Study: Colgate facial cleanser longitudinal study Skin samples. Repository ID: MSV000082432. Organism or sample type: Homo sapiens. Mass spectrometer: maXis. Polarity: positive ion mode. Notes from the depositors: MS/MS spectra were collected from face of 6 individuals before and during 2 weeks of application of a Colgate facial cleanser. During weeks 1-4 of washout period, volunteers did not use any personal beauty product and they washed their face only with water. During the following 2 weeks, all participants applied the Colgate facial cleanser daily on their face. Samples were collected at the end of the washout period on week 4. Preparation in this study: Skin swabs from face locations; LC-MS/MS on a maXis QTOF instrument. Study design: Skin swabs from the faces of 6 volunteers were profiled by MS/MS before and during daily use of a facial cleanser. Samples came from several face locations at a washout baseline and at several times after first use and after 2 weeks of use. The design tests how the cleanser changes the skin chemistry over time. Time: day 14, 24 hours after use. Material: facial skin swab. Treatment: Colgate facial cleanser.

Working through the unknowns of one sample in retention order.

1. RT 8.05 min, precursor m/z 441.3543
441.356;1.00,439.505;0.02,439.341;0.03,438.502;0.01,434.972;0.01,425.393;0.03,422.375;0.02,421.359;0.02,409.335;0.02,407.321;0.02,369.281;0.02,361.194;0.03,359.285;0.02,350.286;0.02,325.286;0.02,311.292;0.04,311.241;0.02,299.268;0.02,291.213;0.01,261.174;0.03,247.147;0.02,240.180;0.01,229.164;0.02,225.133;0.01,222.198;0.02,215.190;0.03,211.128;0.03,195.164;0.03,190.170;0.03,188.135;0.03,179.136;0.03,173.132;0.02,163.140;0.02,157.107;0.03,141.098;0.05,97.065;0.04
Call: Tentative composition C24H50NaO5+. Another ion of the same compound would help confirm this.

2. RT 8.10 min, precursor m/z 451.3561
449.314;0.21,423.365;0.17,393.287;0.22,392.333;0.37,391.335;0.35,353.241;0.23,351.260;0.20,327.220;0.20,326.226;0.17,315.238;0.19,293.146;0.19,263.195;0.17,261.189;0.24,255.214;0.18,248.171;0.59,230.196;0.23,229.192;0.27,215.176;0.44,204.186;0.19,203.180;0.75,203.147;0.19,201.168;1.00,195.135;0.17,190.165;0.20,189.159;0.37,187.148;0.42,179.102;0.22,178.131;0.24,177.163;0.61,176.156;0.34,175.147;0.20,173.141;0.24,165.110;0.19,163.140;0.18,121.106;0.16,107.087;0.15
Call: Mass differences fit C2H4O2 to 391.335. By mass alone: 107.087 C8H11+.

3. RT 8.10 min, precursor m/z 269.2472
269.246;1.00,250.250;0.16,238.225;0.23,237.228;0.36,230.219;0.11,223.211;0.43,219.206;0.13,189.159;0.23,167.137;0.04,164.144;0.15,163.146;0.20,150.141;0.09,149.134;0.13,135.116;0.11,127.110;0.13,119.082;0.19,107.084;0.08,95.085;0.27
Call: The ion is C17H33O2+. A better scan would help confirm this. Some main peaks are unassigned, so the spectrum may be mixed.

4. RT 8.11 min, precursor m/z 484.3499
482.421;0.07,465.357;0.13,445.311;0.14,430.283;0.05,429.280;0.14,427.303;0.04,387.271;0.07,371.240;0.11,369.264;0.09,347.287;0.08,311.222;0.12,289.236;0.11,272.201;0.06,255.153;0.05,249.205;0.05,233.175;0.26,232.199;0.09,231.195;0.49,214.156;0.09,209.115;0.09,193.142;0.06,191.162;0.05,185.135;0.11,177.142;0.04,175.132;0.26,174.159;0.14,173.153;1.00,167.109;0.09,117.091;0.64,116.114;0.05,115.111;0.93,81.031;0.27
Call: Ion C23H50NO9+, likely [M+NH4]+ of C23H46O9; structure open. A better scan would help confirm this.

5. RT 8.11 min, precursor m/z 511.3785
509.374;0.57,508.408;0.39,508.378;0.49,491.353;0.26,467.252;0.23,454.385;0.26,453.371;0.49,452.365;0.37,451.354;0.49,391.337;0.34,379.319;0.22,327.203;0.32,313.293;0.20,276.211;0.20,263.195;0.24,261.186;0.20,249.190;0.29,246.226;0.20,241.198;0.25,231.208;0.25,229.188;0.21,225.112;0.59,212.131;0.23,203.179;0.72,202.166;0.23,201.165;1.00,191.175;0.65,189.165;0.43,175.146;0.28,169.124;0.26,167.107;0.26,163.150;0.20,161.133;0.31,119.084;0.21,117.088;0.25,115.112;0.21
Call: Tentative composition C33H51O4+.

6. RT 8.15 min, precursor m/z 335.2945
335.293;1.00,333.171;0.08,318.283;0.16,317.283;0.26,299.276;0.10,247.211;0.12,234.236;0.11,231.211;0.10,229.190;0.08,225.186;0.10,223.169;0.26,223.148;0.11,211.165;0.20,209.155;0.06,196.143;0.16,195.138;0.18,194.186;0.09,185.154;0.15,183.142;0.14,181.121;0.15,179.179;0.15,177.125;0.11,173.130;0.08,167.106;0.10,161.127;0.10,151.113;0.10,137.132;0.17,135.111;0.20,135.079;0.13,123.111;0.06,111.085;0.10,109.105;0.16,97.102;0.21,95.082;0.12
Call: Mass differences fit H2O to 317.283. Ion C22H39O2+, likely [M+H]+ of C22H38O2; structure open.

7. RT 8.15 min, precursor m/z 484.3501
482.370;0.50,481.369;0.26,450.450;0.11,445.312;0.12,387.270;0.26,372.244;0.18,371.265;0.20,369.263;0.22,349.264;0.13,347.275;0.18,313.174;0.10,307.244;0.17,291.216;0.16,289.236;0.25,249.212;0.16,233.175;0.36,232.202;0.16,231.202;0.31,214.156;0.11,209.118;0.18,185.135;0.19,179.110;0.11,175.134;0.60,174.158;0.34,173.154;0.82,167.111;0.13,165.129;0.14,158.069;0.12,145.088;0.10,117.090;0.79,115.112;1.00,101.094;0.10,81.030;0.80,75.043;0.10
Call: Tentative composition C23H50NO9+. A better scan would help confirm this.

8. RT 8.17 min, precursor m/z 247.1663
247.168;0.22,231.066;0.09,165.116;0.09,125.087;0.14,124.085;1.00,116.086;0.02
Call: The ion is C12H19N6+. A better scan would help confirm this. Some main peaks are unassigned, so the spectrum may be mixed.

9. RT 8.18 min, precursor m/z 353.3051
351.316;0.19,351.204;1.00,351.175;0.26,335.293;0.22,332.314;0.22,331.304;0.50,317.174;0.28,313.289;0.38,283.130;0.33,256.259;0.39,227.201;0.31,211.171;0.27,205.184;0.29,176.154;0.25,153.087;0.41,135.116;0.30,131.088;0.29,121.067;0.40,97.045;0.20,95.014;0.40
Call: Mass differences fit H2O to 335.293. Tentative composition C22H41O3+. A better scan would help confirm this. Some main peaks are unassigned, so the spectrum may be mixed.

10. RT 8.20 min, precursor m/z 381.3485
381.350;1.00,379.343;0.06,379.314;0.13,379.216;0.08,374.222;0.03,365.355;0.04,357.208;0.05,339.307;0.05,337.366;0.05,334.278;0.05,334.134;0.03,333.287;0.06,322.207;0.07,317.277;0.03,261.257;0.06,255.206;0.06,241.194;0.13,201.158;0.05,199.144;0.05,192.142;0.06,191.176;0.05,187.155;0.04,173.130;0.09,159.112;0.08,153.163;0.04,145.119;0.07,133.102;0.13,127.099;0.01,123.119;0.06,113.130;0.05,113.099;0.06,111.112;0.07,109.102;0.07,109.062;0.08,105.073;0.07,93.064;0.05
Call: Tentative composition C28H45+. A better scan would help confirm this.

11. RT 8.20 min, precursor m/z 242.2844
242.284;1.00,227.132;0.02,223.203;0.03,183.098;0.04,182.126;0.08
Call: Tentative composition C16H36N+.

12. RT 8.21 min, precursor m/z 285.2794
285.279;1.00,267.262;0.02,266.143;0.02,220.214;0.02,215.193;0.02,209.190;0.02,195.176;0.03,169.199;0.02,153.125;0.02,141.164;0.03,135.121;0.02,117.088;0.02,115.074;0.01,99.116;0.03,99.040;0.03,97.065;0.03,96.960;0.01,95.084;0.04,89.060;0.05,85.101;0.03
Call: Ion C18H37O2+, likely [M+H]+ of C18H36O2; structure open.

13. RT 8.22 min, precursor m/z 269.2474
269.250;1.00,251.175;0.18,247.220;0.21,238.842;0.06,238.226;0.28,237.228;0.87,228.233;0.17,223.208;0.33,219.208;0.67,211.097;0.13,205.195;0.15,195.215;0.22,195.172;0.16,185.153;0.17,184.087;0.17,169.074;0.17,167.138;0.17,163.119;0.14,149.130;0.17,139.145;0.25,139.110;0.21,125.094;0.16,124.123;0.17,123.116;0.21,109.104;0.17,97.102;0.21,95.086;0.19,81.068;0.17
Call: By mass alone: 123.116 C9H15+, 97.102 C7H13+, 95.086 C7H11+.

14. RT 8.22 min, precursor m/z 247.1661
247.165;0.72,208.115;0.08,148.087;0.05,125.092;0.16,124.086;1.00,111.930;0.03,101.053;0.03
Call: The ion is C12H19N6+. A better scan would help confirm this.

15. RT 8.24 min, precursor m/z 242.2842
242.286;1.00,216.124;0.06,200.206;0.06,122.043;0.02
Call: The ion is C16H36N+.

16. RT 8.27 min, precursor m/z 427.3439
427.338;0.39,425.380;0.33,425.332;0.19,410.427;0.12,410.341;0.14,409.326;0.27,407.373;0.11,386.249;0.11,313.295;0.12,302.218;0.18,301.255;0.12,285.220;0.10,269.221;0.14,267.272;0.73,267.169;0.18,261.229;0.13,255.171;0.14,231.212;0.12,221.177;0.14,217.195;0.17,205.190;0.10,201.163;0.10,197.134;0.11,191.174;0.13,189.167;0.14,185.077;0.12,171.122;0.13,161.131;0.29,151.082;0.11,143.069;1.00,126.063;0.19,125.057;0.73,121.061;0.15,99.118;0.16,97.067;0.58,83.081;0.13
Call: Tentative composition C25H47O5+. A better scan would help confirm this. Some main peaks are unassigned, so the spectrum may be mixed.
